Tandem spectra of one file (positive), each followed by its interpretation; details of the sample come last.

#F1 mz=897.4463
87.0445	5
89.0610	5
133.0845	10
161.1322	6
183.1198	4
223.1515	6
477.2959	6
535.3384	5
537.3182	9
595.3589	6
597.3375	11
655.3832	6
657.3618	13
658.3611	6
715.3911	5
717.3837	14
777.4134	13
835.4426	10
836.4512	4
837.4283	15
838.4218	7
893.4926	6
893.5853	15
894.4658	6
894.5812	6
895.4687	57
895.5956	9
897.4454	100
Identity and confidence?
Ion formula probably C43H70NaO18+. This scan alone may not settle the call. Elutes at 6.5 min.

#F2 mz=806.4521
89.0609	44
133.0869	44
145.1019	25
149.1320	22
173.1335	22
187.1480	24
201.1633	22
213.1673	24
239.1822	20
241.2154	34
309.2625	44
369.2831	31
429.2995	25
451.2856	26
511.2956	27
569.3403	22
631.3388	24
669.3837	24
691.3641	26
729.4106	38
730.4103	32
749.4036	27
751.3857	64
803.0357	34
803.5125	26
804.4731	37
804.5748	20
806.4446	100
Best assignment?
Fragments with one fitting formula: 149.1320 C11H17+. No confident formula. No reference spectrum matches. Elutes at 6.5 min.

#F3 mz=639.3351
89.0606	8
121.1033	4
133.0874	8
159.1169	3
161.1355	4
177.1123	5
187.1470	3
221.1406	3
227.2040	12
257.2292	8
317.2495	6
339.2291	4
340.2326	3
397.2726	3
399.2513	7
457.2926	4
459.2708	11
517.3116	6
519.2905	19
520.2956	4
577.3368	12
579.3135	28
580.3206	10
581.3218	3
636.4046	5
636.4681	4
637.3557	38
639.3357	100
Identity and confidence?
Ion formula probably C31H52NaO12+. This scan alone may not settle the call. Elutes at 6.5 min.
Fragment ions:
  m/z 159.1169 C12H15+
  m/z 187.1470 C14H19+
  m/z 397.2726 C24H38NaO3+
  m/z 399.2513 C23H36NaO4+
  m/z 459.2708 C25H40NaO6+
  m/z 519.2905 C27H44NaO8+
  m/z 577.3368 C30H50NaO9+
  m/z 579.3135 C29H48NaO10+
  m/z 639.3357 C31H52NaO12+ (precursor)

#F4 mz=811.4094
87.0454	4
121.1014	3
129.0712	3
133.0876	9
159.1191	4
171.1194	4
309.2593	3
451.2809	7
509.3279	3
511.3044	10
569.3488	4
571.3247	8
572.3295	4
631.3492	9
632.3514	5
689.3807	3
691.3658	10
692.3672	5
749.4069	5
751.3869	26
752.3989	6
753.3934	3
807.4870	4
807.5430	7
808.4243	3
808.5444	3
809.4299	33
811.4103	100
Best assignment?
Ion formula probably C39H64NaO16+. This scan alone may not settle the call. Elutes at 6.5 min.
Fragment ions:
  m/z 121.1014 C9H13+
  m/z 451.2809 C27H40NaO4+
  m/z 509.3279 C25H49O10+
  m/z 511.3044 C29H44NaO6+
  m/z 569.3488 C27H53O12+
  m/z 571.3247 C31H48NaO8+
  m/z 631.3492 C28H55O15+
  m/z 632.3514 C33H53NaO10+•
  m/z 749.4069 C38H62NaO13+
  m/z 751.3869 C37H60NaO14+
  m/z 752.3989 C39H60O14+•
  m/z 811.4103 C39H64NaO16+ (precursor)

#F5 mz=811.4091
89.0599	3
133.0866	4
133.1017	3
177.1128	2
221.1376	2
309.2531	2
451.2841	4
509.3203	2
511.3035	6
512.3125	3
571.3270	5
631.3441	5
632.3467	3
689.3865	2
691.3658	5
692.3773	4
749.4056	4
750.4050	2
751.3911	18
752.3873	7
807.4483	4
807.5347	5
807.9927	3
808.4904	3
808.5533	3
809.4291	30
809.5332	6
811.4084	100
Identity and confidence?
Ion formula probably C41H63O16+. This scan alone may not settle the call. Elutes at 6.5 min.

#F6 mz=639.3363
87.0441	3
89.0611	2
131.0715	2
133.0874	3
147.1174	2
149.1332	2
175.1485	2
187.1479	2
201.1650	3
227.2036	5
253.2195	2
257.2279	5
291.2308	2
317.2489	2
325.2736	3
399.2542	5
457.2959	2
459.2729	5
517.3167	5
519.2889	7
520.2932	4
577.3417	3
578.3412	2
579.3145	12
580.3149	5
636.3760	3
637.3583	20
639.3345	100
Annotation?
Ion formula probably C31H52NaO12+. This scan alone may not settle the call. Elutes at 6.5 min.

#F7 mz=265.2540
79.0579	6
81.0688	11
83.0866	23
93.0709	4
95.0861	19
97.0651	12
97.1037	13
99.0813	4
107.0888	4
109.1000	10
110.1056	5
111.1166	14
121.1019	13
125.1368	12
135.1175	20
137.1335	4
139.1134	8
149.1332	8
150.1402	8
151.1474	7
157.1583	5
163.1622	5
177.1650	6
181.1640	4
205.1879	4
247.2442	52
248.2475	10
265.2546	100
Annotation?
Precursor loses H2O to 247.2442. Fragments with one fitting formula: 135.1175 C10H15+, 121.1019 C9H13+, 111.1166 C8H15+, 97.0651 C6H9O+, 95.0861 C7H11+. No confident formula. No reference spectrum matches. Elutes at 6.4 min.

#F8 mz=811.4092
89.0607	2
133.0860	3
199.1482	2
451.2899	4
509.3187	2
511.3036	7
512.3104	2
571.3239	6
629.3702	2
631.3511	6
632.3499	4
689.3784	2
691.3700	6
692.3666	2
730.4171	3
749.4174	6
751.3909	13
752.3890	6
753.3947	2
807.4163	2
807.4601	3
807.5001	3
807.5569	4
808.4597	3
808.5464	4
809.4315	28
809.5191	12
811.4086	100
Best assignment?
Ion formula probably C39H64NaO16+. This scan alone may not settle the call. Elutes at 6.5 min.

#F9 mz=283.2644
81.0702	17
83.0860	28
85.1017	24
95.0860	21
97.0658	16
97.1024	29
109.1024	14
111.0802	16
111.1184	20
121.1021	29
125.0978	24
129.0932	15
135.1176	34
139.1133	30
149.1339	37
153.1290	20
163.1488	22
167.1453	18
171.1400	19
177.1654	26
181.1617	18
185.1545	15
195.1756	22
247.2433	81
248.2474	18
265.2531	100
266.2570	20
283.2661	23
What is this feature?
Composition C18H35O2+; not identified further. This scan alone may not settle the call. Elutes at 6.4 min.

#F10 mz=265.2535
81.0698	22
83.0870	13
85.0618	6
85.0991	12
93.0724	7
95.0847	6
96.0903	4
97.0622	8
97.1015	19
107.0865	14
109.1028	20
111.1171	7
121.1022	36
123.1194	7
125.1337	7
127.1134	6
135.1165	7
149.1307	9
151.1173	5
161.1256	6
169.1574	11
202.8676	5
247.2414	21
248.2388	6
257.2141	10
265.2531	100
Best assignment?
Composition C18H33O+; not identified further. This scan alone may not settle the call. Elutes at 6.5 min.

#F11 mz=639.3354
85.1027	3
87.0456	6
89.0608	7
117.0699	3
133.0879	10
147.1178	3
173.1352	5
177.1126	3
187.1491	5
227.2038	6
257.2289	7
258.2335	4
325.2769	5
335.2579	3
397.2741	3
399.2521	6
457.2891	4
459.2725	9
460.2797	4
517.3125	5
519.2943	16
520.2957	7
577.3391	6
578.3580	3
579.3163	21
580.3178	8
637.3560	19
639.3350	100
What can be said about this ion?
Ion formula probably C31H52NaO12+. This scan alone may not settle the call. Elutes at 6.5 min.

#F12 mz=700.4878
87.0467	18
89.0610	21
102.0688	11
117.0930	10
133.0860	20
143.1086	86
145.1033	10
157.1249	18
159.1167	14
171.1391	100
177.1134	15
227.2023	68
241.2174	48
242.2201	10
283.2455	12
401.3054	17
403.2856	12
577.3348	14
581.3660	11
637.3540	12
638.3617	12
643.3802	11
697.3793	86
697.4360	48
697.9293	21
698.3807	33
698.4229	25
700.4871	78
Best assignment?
Ion formula probably C34H70NO13+. This scan alone may not settle the call. Much of the strong signal is not assigned to this ion. Elutes at 6.5 min.

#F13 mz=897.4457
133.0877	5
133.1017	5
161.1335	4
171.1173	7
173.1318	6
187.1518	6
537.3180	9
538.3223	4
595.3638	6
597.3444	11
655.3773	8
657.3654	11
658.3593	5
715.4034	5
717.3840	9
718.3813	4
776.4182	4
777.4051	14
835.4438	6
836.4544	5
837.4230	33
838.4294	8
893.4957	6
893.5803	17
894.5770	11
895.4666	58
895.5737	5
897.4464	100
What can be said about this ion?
Ion formula probably C43H70NaO18+. This ion alone may not settle the call. Elutes at 6.5 min.
Fragment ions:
  m/z 171.1173 C13H15+
  m/z 173.1318 C13H17+
  m/z 537.3180 C31H46NaO6+
  m/z 655.3773 C36H56NaO9+
  m/z 835.4438 C42H68NaO15+
  m/z 837.4230 C41H66NaO16+
  m/z 897.4464 C43H70NaO18+ (precursor)

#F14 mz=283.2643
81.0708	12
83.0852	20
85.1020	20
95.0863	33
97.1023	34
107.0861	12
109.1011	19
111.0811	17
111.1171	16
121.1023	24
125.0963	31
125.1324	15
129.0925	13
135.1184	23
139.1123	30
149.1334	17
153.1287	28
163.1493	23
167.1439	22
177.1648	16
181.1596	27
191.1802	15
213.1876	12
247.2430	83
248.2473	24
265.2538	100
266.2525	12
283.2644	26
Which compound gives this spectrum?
Composition C18H35O2+; not identified further. This scan alone may not settle the call. Elutes at 6.5 min.

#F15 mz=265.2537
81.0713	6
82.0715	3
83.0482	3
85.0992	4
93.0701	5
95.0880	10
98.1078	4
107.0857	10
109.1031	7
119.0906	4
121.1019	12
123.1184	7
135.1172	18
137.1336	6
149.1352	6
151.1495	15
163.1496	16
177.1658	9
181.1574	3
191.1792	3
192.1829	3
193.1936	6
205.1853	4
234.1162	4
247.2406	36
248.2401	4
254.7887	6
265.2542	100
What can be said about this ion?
Fragments with one fitting formula: 135.1172 C10H15+, 121.1019 C9H13+, 107.0857 C8H11+, 93.0701 C7H9+. No confident formula. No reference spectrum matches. Elutes at 6.4 min.

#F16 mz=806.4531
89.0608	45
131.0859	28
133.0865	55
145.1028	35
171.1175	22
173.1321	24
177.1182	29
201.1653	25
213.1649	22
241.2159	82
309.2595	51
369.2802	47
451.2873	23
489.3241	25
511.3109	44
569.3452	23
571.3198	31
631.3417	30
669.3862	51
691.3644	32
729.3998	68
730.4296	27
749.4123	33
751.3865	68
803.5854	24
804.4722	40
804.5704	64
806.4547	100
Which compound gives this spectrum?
Ion formula probably C39H68NO16+. This scan alone may not settle the call. Elutes at 6.5 min.
Fragment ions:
  m/z 131.0859 C10H11+
  m/z 171.1175 C13H15+
  m/z 173.1321 C13H17+
  m/z 241.2159 C15H29O2+
  m/z 369.2802 C25H37O2+
  m/z 451.2873 C22H43O9+
  m/z 511.3109 C24H47O11+
  m/z 691.3644 C37H55O12+
  m/z 729.3998 C37H61O14+
  m/z 806.4547 C39H68NO16+ (precursor)

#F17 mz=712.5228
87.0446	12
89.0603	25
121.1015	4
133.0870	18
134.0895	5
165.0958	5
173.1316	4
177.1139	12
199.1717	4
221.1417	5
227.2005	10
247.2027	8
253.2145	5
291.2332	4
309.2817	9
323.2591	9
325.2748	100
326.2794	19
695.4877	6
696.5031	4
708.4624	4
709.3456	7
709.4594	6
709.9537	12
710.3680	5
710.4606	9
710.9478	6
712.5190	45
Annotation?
Fragments with one fitting formula: 89.0603 C4H9O2+, 87.0446 C4H7O2+. Often a marker: 89.0603 (polyethylene glycol unit); isomers are possible. No confident formula. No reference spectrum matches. Elutes at 6.5 min.

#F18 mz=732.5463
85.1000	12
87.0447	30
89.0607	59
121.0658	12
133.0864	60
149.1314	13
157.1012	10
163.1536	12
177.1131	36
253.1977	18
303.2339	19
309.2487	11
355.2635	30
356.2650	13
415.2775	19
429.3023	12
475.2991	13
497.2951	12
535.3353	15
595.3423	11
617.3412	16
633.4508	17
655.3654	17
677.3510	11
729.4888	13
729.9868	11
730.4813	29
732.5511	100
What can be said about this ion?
Fragments with one fitting formula: 157.1012 C12H13+, 149.1314 C11H17+, 87.0447 C4H7O2+, 85.1000 C6H13+. No confident formula. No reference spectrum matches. Elutes at 6.5 min.

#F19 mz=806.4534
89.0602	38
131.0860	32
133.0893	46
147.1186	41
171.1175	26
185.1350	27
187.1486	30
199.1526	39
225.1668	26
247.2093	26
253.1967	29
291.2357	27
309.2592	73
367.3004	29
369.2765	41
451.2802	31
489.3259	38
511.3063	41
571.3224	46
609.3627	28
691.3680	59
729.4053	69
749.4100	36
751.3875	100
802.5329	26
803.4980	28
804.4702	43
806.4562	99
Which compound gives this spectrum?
Ion formula probably C39H68NO16+. This scan alone may not settle the call. Elutes at 6.5 min.

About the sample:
Organism: Homo sapiens
MS platform: maXis
Study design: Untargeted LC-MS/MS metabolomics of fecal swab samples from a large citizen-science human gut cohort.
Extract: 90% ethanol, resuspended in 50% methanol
Clinical group: unhealthy (not otherwise specified)
Material: feces
Dataset: AmericanGut3K dataset
